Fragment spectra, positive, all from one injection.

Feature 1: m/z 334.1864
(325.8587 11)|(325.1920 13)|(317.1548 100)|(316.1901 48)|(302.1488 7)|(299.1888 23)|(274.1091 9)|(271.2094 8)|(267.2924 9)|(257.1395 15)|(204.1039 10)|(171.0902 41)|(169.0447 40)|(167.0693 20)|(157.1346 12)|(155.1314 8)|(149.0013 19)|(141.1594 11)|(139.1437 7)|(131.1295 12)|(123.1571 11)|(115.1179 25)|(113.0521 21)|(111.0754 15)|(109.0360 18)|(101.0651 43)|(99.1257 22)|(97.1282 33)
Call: Composition C15H28NO7+; not identified further. A better scan would help confirm this. Much of the strong signal is not assigned to this ion. Retention 128 s.

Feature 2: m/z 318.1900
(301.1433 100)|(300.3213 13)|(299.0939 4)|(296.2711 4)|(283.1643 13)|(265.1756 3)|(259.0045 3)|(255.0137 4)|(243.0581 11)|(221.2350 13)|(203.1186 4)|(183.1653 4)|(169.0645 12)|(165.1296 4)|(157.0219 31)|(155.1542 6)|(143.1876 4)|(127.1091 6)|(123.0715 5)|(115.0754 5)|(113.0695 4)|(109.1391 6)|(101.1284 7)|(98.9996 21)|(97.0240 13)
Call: Composition C15H28NO6+; not identified further. A better scan would help confirm this. Much of the strong signal is not assigned to this ion. Retention 130 s.

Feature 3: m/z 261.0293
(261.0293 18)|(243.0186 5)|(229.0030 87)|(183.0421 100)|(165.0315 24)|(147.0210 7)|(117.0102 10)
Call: Reads as metal adduct ion. Estimated probability 0.72. Retention 139 s.

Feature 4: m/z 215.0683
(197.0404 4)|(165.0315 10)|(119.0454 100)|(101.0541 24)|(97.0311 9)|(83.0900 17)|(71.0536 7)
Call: Ion formula probably C11H12NaO3+. A better scan would help confirm this. Retention 140 s.

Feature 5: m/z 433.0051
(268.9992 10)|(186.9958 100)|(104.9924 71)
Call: Reads as salt cluster ion (C10H15O10Na6+). Estimated probability 0.87. Retention 158 s.

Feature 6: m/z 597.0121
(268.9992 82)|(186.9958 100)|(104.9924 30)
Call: Reads as salt cluster ion (C14H21O14Na8+). Estimated probability 0.94. Retention 160 s.

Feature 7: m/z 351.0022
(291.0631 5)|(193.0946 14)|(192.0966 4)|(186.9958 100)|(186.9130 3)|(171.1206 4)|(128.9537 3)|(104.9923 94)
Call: Reads as salt cluster ion (C8H12O8Na5+). Estimated probability 0.97. Retention 169 s.

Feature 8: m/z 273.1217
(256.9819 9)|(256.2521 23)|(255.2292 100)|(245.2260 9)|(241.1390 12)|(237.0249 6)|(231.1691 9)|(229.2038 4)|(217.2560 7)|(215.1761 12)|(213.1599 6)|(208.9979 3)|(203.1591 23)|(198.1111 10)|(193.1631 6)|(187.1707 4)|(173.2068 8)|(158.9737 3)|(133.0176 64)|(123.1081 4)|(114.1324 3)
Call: Composition C13H18N2NaO3+; not identified further. This ion alone may not settle the call. Retention 177 s.

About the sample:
MS platform: LTQ Velos ETD
This injection: method: LC-MS/MS lipidomics, positive mode; run type: pooled QC
Title: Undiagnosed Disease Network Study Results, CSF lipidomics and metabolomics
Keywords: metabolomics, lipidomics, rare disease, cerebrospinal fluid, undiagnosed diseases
